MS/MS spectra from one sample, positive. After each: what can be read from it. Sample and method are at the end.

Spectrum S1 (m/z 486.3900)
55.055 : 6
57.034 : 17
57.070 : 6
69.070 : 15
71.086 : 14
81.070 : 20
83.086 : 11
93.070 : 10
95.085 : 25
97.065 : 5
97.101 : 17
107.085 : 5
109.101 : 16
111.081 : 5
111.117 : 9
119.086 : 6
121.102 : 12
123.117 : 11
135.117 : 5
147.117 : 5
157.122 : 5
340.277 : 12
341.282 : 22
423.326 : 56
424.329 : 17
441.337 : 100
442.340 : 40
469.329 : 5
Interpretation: Fragments with one fitting formula: 123.117 C9H15+, 121.102 C9H13+, 119.086 C9H11+, 111.117 C8H15+, 109.101 C8H13+, 107.085 C8H11+, 97.101 C7H13+, 95.085 C7H11+, 93.070 C7H9+, 83.086 C6H11+, 81.070 C6H9+, 71.086 C5H11+, 69.070 C5H9+, 57.070 C4H9+, 57.034 C3H5O+, 55.055 C4H7+. RT 5.2 min.

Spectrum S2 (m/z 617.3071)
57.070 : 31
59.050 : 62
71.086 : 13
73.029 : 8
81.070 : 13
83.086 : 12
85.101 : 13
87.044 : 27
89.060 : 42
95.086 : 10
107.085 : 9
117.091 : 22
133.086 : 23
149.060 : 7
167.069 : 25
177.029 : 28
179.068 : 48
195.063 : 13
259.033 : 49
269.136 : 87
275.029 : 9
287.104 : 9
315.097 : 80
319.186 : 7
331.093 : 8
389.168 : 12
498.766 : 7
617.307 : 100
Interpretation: Fragments with one fitting formula: 107.085 C8H11+, 95.086 C7H11+, 89.060 C4H9O2+, 87.044 C4H7O2+, 85.101 C6H13+, 83.086 C6H11+, 81.070 C6H9+, 73.029 C3H5O2+, 71.086 C5H11+, 59.050 C3H7O+, 57.070 C4H9+. RT 5.2 min.

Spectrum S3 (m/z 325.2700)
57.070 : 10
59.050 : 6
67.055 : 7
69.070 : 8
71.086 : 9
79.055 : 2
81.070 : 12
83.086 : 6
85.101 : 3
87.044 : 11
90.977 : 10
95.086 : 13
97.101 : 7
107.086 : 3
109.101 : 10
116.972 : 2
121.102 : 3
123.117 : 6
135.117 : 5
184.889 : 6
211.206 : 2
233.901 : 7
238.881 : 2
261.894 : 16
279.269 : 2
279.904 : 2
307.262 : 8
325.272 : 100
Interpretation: Ion formula probably C18H38NaO3+. This ion alone may not settle the call. Estimated probability 0.61. RT 5.2 min.
Assigned peaks: m/z 57.070 C4H9+ | m/z 59.050 C3H7O+ | m/z 67.055 C5H7+ | m/z 69.070 C5H9+ | m/z 71.086 C5H11+ | m/z 79.055 C6H7+ | m/z 81.070 C6H9+ | m/z 83.086 C6H11+ | m/z 85.101 C6H13+ | m/z 87.044 C4H7O2+ | m/z 95.086 C7H11+ | m/z 97.101 C7H13+ | m/z 107.086 C8H11+ | m/z 109.101 C8H13+ | m/z 121.102 C9H13+ | m/z 123.117 C9H15+ | m/z 135.117 C10H15+ | m/z 211.206 C14H27O+ | m/z 307.262 C18H36NaO2+ | m/z 325.272 C18H38NaO3+ (precursor)

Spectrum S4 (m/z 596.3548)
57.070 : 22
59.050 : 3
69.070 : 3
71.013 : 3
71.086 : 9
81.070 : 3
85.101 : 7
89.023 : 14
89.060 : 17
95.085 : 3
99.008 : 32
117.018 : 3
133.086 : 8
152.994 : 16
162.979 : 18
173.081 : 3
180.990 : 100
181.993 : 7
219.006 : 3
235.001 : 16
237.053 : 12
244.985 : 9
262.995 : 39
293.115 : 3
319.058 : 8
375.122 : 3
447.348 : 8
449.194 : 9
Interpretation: C28H55NO10P+; most likely C28H51O10P as [M+NH4]+. No structure assigned. This scan alone may not settle the call. Estimated probability 0.72. RT 5.1 min.
Structure candidates for C28H51O10P [M+NH4]+, most likely first: CCCCOC(=O)CC(C(=O)OCCCC)P(=O)(OCCCC)C(CC(=O)OCCCC)C(=O)OCCCC (in silico) 0.12 | something else 0.88
Assigned peaks: m/z 57.070 C4H9+ | m/z 71.086 C5H11+ | m/z 85.101 C6H13+ | m/z 89.023 C3H5O3+ | m/z 89.060 C4H9O2+ | m/z 99.008 C4H3O3+ | m/z 133.086 C6H13O3+ | m/z 152.994 C3H6O5P+ | m/z 162.979 C4H4O5P+ | m/z 180.990 C4H6O6P+ | m/z 235.001 C7H8O7P+ | m/z 237.053 C8H14O6P+ | m/z 244.985 C8H6O7P+ | m/z 262.995 C8H8O8P+ | m/z 319.058 C12H16O8P+

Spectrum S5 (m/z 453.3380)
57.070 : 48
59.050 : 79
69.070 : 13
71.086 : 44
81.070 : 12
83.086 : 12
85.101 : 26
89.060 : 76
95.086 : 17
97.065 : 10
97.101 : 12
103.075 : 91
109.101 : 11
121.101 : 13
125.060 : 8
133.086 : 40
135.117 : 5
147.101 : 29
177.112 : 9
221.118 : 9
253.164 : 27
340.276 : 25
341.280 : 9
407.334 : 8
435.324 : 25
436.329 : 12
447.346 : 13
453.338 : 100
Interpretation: Ion formula C30H45O3+; adduct and structure open. This scan alone may not settle the call. Estimated probability 0.90. RT 5.2 min.
Assigned peaks: m/z 57.070 C4H9+ | m/z 59.050 C3H7O+ | m/z 69.070 C5H9+ | m/z 71.086 C5H11+ | m/z 81.070 C6H9+ | m/z 83.086 C6H11+ | m/z 85.101 C6H13+ | m/z 95.086 C7H11+ | m/z 97.065 C6H9O+ | m/z 97.101 C7H13+ | m/z 103.075 C5H11O2+ | m/z 109.101 C8H13+ | m/z 121.101 C9H13+ | m/z 125.060 C7H9O2+ | m/z 135.117 C10H15+ | m/z 147.101 C7H15O3+ | m/z 221.118 C13H17O3+ | m/z 340.276 C24H36O+• | m/z 435.324 C30H43O2+ | m/z 453.338 C30H45O3+ (precursor)

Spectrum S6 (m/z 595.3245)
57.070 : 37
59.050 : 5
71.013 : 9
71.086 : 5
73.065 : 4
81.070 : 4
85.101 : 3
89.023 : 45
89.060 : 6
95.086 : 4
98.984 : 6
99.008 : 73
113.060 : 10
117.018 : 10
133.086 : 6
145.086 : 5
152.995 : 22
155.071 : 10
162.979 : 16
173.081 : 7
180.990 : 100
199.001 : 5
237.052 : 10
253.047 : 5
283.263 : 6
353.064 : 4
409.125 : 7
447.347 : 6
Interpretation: Ion formula probably C28H52O11P+. Estimated probability 0.65. RT 5.2 min.
Assigned peaks: m/z 57.070 C4H9+ | m/z 59.050 C3H7O+ | m/z 71.013 C3H3O2+ | m/z 71.086 C5H11+ | m/z 89.023 C3H5O3+ | m/z 89.060 C4H9O2+ | m/z 98.984 H4O4P+ | m/z 99.008 C4H3O3+ | m/z 113.060 C6H9O2+ | m/z 117.018 C4H5O4+ | m/z 133.086 C6H13O3+ | m/z 145.086 C7H13O3+ | m/z 152.995 C3H6O5P+ | m/z 155.071 C8H11O3+ | m/z 162.979 C4H4O5P+ | m/z 173.081 C8H13O4+ | m/z 180.990 C4H6O6P+ | m/z 199.001 C4H8O7P+ | m/z 237.052 C8H14O6P+ | m/z 253.047 C8H14O7P+ | m/z 283.263 C18H35O2+ | m/z 409.125 C16H26O10P+

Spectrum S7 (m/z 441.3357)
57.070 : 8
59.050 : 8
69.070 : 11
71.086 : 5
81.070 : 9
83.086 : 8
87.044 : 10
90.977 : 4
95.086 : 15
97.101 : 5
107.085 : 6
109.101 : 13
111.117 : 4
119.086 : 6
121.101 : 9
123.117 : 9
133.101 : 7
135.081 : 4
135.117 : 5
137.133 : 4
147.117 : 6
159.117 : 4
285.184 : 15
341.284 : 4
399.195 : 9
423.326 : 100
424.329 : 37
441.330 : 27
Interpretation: C29H45O3+; most likely C29H44O3 as [M+H]+. No structure assigned. Estimated probability 0.86. RT 5.2 min.
Assigned peaks: m/z 57.070 C4H9+ | m/z 59.050 C3H7O+ | m/z 69.070 C5H9+ | m/z 71.086 C5H11+ | m/z 81.070 C6H9+ | m/z 83.086 C6H11+ | m/z 87.044 C4H7O2+ | m/z 95.086 C7H11+ | m/z 97.101 C7H13+ | m/z 107.085 C8H11+ | m/z 109.101 C8H13+ | m/z 111.117 C8H15+ | m/z 119.086 C9H11+ | m/z 121.101 C9H13+ | m/z 123.117 C9H15+ | m/z 133.101 C10H13+ | m/z 135.117 C10H15+ | m/z 137.133 C10H17+ | m/z 147.117 C11H15+ | m/z 159.117 C12H15+ | m/z 285.184 C19H25O2+ | m/z 341.284 C24H37O+ | m/z 423.326 C29H43O2+

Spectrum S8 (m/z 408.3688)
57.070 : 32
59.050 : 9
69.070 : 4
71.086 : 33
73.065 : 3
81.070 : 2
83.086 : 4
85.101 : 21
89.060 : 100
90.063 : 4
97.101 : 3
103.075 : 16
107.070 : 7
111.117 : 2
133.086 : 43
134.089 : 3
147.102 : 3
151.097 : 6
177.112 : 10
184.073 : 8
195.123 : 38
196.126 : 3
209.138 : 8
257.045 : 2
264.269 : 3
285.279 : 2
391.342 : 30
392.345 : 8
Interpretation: [M+NH4]+ of C22H46O5; a weak lead is 2-[2-[2-(2-tetradecoxyethoxy)ethoxy]ethoxy]ethanol, CCCCCCCCCCCCCCOCCOCCOCCOCCO or something close to it. Estimated probability 0.68. RT 5.2 min.
Structure candidates for C22H46O5 [M+NH4]+, most likely first: 2-[2-[2-(2-tetradecoxyethoxy)ethoxy]ethoxy]ethanol, CCCCCCCCCCCCCCOCCOCCOCCOCCO 0.68 | something else 0.32
Assigned peaks: m/z 57.070 C4H9+ | m/z 59.050 C3H7O+ | m/z 71.086 C5H11+ | m/z 85.101 C6H13+ | m/z 103.075 C5H11O2+ | m/z 107.070 C4H11O3+ | m/z 151.097 C6H15O4+ | m/z 195.123 C8H19O5+ | m/z 209.138 C9H21O5+ | m/z 391.342 C22H47O5+

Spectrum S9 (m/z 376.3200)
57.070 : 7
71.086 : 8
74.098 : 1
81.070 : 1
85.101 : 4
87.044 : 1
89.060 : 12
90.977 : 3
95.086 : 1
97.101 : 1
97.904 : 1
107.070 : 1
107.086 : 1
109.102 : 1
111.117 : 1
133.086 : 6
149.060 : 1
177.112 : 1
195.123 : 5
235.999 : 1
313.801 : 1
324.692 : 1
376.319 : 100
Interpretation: Ion formula probably C24H42NO2+. This scan alone may not settle the call. Estimated probability 0.72. RT 5.1 min.
Assigned peaks: m/z 57.070 C4H9+ | m/z 71.086 C5H11+ | m/z 81.070 C6H9+ | m/z 85.101 C6H13+ | m/z 87.044 C4H7O2+ | m/z 95.086 C7H11+ | m/z 97.101 C7H13+ | m/z 107.086 C8H11+ | m/z 109.102 C8H13+ | m/z 111.117 C8H15+ | m/z 149.060 C9H9O2+ | m/z 376.319 C24H42NO2+ (precursor)

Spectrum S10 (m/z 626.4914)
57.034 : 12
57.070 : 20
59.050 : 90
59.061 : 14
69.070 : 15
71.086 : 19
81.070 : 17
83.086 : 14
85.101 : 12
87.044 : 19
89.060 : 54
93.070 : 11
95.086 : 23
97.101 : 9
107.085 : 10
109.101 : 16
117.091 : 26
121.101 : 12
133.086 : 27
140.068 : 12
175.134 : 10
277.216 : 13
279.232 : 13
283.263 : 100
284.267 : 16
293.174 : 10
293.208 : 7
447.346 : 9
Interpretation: Fragments with one fitting formula: 121.101 C9H13+, 109.101 C8H13+, 107.085 C8H11+, 97.101 C7H13+, 95.086 C7H11+, 93.070 C7H9+, 89.060 C4H9O2+, 87.044 C4H7O2+, 85.101 C6H13+, 83.086 C6H11+, 81.070 C6H9+, 71.086 C5H11+, 69.070 C5H9+, 59.061 C2H7N2+, 59.050 C3H7O+, 57.070 C4H9+, 57.034 C3H5O+. RT 5.3 min.

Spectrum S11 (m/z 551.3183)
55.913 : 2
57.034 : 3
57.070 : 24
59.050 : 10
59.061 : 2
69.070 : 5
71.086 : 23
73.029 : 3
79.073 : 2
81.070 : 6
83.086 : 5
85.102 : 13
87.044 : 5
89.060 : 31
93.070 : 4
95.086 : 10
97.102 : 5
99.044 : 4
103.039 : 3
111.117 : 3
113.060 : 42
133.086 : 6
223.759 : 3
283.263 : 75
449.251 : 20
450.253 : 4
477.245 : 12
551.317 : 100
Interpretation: C28H48NaO9+; most likely C28H48O9 as [M+Na]+. No structure assigned. Estimated probability 0.73. RT 5.2 min.
Assigned peaks: m/z 57.070 C4H9+ | m/z 59.050 C3H7O+ | m/z 69.070 C5H9+ | m/z 71.086 C5H11+ | m/z 73.029 C3H5O2+ | m/z 81.070 C6H9+ | m/z 83.086 C6H11+ | m/z 85.102 C6H13+ | m/z 87.044 C4H7O2+ | m/z 89.060 C4H9O2+ | m/z 93.070 C7H9+ | m/z 95.086 C7H11+ | m/z 97.102 C7H13+ | m/z 99.044 C5H7O2+ | m/z 111.117 C8H15+ | m/z 113.060 C6H9O2+ | m/z 133.086 C6H13O3+ | m/z 283.263 C18H35O2+ | m/z 449.251 C23H38NaO7+ | m/z 477.245 C24H38NaO8+ | m/z 551.317 C28H48NaO9+ (precursor)

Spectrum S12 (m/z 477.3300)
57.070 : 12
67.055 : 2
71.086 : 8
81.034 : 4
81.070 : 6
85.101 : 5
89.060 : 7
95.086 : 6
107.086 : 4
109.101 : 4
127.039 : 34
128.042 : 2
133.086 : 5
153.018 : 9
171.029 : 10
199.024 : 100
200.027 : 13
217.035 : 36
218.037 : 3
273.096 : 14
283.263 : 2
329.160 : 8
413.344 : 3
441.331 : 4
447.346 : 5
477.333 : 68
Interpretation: Fragments with one fitting formula: 95.086 C7H11+, 89.060 C4H9O2+, 85.101 C6H13+, 81.070 C6H9+, 71.086 C5H11+, 57.070 C4H9+. RT 5.1 min.

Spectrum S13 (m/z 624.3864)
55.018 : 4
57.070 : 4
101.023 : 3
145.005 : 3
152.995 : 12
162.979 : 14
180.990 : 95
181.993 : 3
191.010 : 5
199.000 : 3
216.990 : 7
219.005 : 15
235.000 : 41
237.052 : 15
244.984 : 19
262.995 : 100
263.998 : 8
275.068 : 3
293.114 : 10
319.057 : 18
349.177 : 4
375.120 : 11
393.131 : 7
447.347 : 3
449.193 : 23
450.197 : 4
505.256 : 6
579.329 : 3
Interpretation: Ion formula probably C30H59NO10P+. Estimated probability 0.67. RT 5.1 min.
Assigned peaks: m/z 55.018 C3H3O+ | m/z 57.070 C4H9+ | m/z 152.995 C3H6O5P+ | m/z 162.979 C4H4O5P+ | m/z 180.990 C4H6O6P+ | m/z 191.010 C6H8O5P+ | m/z 216.990 C7H6O6P+ | m/z 219.005 C7H8O6P+ | m/z 235.000 C7H8O7P+ | m/z 237.052 C8H14O6P+ | m/z 244.984 C8H6O7P+ | m/z 262.995 C8H8O8P+ | m/z 293.114 C12H22O6P+ | m/z 319.057 C12H16O8P+

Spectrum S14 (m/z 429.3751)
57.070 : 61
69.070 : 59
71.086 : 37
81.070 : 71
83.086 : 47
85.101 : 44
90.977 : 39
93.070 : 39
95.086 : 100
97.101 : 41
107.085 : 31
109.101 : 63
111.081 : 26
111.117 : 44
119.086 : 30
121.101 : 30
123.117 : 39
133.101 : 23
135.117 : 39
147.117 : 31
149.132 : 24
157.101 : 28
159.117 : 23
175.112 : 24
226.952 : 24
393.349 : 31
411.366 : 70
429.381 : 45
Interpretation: Tentative formulas, best first: C26H53O2S+ (91% of fragment height). Neutral losses: H2O to 411.366. Fragments with one fitting formula: 159.117 C12H15+, 157.101 C12H13+, 149.132 C11H17+, 147.117 C11H15+, 135.117 C10H15+, 133.101 C10H13+, 123.117 C9H15+, 121.101 C9H13+, 119.086 C9H11+, 111.117 C8H15+, 111.081 C7H11O+, 109.101 C8H13+, 107.085 C8H11+, 97.101 C7H13+, 95.086 C7H11+, 93.070 C7H9+, 85.101 C6H13+, 83.086 C6H11+, 81.070 C6H9+, 71.086 C5H11+, 69.070 C5H9+, 57.070 C4H9+. RT 5.2 min.

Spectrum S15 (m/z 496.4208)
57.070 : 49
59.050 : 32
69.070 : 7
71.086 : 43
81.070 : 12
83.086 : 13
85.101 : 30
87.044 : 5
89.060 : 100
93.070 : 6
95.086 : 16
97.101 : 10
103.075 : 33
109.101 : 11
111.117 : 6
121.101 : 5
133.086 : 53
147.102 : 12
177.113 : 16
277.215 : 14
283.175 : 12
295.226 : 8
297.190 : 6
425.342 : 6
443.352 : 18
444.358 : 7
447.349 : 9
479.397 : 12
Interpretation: [M+NH4]+ of C26H54O7; a weak lead is 3,6,9,12,15,18-Hexaoxadotriacontan-1-ol, CCCCCCCCCCCCCCOCCOCCOCCOCCOCCOCCO or something close to it. Estimated probability 0.63. RT 5.1 min.
Structure candidates for C26H54O7 [M+NH4]+, most likely first: 3,6,9,12,15,18-Hexaoxadotriacontan-1-ol, CCCCCCCCCCCCCCOCCOCCOCCOCCOCCOCCO 0.63 | something else 0.37
Assigned peaks: m/z 57.070 C4H9+ | m/z 59.050 C3H7O+ | m/z 69.070 C5H9+ | m/z 71.086 C5H11+ | m/z 81.070 C6H9+ | m/z 83.086 C6H11+ | m/z 85.101 C6H13+ | m/z 87.044 C4H7O2+ | m/z 93.070 C7H9+ | m/z 95.086 C7H11+ | m/z 97.101 C7H13+ | m/z 103.075 C5H11O2+ | m/z 109.101 C8H13+ | m/z 111.117 C8H15+ | m/z 121.101 C9H13+ | m/z 147.102 C7H15O3+ | m/z 283.175 C12H27O7+ | m/z 297.190 C13H29O7+ | m/z 479.397 C26H55O7+

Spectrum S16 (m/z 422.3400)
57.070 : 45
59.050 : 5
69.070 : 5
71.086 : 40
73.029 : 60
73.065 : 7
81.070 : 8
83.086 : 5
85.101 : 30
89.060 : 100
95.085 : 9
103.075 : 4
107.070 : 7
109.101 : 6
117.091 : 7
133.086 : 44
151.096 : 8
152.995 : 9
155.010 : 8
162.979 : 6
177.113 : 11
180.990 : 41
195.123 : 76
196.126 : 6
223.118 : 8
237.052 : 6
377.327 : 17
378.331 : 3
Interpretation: Fragments with one fitting formula: 109.101 C8H13+, 107.070 C4H11O3+, 95.085 C7H11+, 89.060 C4H9O2+, 85.101 C6H13+, 83.086 C6H11+, 81.070 C6H9+, 73.065 C4H9O+, 73.029 C3H5O2+, 71.086 C5H11+, 69.070 C5H9+, 59.050 C3H7O+, 57.070 C4H9+. RT 5.2 min.

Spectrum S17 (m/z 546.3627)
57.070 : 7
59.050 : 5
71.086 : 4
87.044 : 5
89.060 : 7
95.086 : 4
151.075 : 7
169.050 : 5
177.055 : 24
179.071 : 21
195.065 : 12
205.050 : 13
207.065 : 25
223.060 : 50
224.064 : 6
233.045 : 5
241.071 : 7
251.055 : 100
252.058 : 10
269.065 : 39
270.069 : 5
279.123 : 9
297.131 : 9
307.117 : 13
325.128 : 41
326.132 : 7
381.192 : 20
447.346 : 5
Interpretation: C28H52NO9+; most likely C28H48O9 as [M+NH4]+. No structure assigned. Estimated probability 0.88. RT 5.2 min.
Assigned peaks: m/z 57.070 C4H9+ | m/z 59.050 C3H7O+ | m/z 71.086 C5H11+ | m/z 87.044 C4H7O2+ | m/z 89.060 C4H9O2+ | m/z 95.086 C7H11+ | m/z 151.075 C9H11O2+ | m/z 169.050 C8H9O4+ | m/z 177.055 C10H9O3+ | m/z 179.071 C10H11O3+ | m/z 195.065 C10H11O4+ | m/z 205.050 C11H9O4+ | m/z 207.065 C11H11O4+ | m/z 223.060 C11H11O5+ | m/z 233.045 C12H9O5+ | m/z 241.071 C11H13O6+ | m/z 251.055 C12H11O6+ | m/z 269.065 C12H13O7+ | m/z 279.123 C15H19O5+

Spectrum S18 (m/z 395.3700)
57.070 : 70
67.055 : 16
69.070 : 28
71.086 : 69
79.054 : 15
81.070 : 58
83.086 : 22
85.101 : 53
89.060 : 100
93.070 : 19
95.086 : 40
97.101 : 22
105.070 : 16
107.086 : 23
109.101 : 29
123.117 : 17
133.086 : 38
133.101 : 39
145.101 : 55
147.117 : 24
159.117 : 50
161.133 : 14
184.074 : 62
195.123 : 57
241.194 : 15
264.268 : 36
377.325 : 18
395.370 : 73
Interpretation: Fragments with one fitting formula: 161.133 C12H17+, 159.117 C12H15+, 147.117 C11H15+, 145.101 C11H13+, 133.101 C10H13+, 133.086 C6H13O3+, 123.117 C9H15+, 109.101 C8H13+, 107.086 C8H11+, 105.070 C8H9+, 97.101 C7H13+, 95.086 C7H11+, 93.070 C7H9+, 89.060 C4H9O2+, 85.101 C6H13+, 83.086 C6H11+, 81.070 C6H9+, 79.054 C6H7+, 71.086 C5H11+, 69.070 C5H9+, 67.055 C5H7+, 57.070 C4H9+. RT 5.2 min.

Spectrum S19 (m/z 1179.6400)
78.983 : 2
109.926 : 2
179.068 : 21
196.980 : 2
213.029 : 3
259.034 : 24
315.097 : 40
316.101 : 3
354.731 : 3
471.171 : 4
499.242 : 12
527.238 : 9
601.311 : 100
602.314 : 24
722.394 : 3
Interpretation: Ion formula probably C56H102NaO20P2+. This ion alone may not settle the call. Much of the strong signal is not assigned to this ion. RT 5.1 min.

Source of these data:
Species: Homo sapiens
MS platform: Q Exactive
Sample metadata: method: C18 reverse phase, positive ESI, Q Exactive; time: day 2; extract: ethanol-water (9:1); material: feces
